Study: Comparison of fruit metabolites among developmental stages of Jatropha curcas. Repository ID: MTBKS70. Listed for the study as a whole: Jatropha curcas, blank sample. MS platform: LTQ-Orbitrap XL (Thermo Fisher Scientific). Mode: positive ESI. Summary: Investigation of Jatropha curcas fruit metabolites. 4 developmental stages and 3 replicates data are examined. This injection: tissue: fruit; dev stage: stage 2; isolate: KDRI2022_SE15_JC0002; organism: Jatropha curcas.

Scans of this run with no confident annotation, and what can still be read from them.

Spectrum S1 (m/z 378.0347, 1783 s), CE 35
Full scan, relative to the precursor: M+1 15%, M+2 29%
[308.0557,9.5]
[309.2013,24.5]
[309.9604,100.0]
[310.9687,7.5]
Likely inorganic or metal-containing ion. A better scan would help confirm this. (p = 0.78)

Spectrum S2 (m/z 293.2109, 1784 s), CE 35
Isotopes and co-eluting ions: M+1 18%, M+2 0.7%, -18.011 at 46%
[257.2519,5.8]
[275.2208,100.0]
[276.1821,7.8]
Tentative composition C18H29O3+. A better scan would help confirm this. Much of the strong signal is not assigned to this ion.

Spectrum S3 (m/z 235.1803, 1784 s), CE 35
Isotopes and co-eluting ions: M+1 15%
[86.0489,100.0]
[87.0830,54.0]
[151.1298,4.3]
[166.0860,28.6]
Tentative composition C14H23N2O+. A better scan would help confirm this. (p = 0.73)
